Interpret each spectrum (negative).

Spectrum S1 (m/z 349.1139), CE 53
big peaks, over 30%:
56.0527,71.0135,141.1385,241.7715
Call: Ion formula probably C14H21O10-. This scan alone may not settle the call. Some main peaks are unassigned, so the spectrum may be mixed. Observed at 6.3 min.

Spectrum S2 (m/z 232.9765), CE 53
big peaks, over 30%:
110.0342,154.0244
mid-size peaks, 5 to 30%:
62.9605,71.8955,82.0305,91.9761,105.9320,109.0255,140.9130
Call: Ion formula probably C7H5O7S-. This scan alone may not settle the call. Some main peaks are unassigned, so the spectrum may be mixed. Observed at 6.3 min.

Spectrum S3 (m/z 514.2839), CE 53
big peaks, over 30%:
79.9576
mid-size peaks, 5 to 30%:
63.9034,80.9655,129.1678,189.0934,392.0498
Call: Likely Taurocholic acid, CC(CCC(=O)NCCS(=O)(=O)O)C1CCC2C3C(O)CC4CC(O)CCC4(C)C3CC(O)C12C or a close isomer (C26H45NO7S, [M-H]-). Likely class: Steroids and steroid derivatives. (p = 0.75). Observed at 6.4 min.
Structure candidates for C26H45NO7S [M-H]-, most likely first: 30% Taurocholic acid, CC(CCC(=O)NCCS(=O)(=O)O)C1CCC2C3C(O)CC4CC(O)CCC4(C)C3CC(O)C12C; 6% CC(CCC(=O)NCCS(=O)(=O)O)C1CCC2C3(O)CCC4CC(O)CCC4(C)C3CC(O)C12C; 4% CC(CCC(=O)C(CN)S(=O)(=O)O)C1CCC2C3C(O)CC4CC(O)CCC4(C)C3CC(O)C12C; 4% CC(CC(=O)NCCS(=O)(=O)O)CC1CCC2C3C(O)CC4CC(O)CCC4(C)C3CC(O)C12C; 3% CC(CCC(=O)NCCS(=O)(=O)O)C1CCC2C3C(O)CC4(O)CC(O)CCC4(C)C3CCC12C; 53% other

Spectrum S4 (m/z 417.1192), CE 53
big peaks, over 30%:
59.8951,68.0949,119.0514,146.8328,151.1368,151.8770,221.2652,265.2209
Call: Composition C21H21O9-; not identified further. This scan alone may not settle the call. Some main peaks are unassigned, so the spectrum may be mixed. Observed at 6.5 min.

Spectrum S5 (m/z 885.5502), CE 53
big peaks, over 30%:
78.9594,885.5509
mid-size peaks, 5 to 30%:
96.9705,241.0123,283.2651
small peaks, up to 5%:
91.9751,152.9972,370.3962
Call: Likely the lipid PI 38:4 (C47H83O13P, [M-H]-). (p = 0.82). Observed at 6.8 min.

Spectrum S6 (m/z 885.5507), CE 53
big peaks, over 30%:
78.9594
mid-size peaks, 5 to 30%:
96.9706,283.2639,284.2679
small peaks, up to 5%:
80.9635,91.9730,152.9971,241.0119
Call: Likely the lipid PI 38:4 (C47H83O13P, [M-H]-). (p = 0.81). Observed at 6.9 min.

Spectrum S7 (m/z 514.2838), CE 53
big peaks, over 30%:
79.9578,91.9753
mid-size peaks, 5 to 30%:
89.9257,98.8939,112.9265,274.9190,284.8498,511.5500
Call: Ion formula probably C26H44NO7S-. (p = 0.71). Observed at 6.9 min.

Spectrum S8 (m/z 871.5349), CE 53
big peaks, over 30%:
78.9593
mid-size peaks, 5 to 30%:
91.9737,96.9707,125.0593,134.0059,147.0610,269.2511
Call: C46H80O13P-; most likely C46H81O13P as [M-H]-. No structure assigned. (p = 0.71). Observed at 7.0 min.

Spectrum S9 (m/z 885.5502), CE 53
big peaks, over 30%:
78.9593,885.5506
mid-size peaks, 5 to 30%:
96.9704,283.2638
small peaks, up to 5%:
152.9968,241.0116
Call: Likely the lipid PI 38:4 (C47H83O13P, [M-H]-). (p = 0.82). Observed at 7.2 min.

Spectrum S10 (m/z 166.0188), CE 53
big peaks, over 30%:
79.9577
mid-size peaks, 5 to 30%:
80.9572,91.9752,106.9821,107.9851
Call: Reads as inorganic or metal-containing ion. This scan alone may not settle the call. (p = 0.78). Observed at 7.4 min.

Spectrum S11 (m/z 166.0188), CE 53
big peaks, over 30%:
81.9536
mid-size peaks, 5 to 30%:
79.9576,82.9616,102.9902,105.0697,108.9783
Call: Reads as inorganic or metal-containing ion. (p = 0.80). Observed at 7.4 min.

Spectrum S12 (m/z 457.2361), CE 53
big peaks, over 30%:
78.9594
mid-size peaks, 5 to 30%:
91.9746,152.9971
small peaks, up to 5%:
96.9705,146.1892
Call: Tentatively the lipid LPA 20:4 (C23H39O7P, [M-H]-). This scan alone may not settle the call. (p = 0.56). Observed at 7.5 min.

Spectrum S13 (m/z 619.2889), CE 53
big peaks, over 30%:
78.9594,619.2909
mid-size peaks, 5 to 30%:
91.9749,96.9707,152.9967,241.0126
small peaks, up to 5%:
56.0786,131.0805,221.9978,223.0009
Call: Tentatively the lipid LPI 20:4 (C29H49O12P, [M-H]-). (p = 0.56). Observed at 7.8 min.

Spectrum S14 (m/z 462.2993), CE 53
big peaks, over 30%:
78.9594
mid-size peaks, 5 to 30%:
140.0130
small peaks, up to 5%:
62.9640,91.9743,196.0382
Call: Likely the lipid LPE O-18:2 (C23H46NO6P, [M-H]-). (p = 0.79). Observed at 7.9 min.

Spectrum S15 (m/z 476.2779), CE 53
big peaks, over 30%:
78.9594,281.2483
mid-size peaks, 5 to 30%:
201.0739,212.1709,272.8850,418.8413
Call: Ion formula probably C23H43NO7P-. This scan alone may not settle the call. Observed at 7.9 min.

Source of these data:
Species: Rattus norvegicus
Acquired on: Thermo Q Exactive Orbitrap
Preparation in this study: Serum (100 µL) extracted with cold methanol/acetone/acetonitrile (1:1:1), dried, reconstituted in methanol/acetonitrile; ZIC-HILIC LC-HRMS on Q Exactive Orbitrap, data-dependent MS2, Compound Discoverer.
Sample: health: chronic social isolation (depression model); treatment: vehicle (saline); material: serum; time: 3 weeks treatment; chromatography: HILIC; SeQuant ZIC-HILIC (150 x 2.1mm,5um)
Data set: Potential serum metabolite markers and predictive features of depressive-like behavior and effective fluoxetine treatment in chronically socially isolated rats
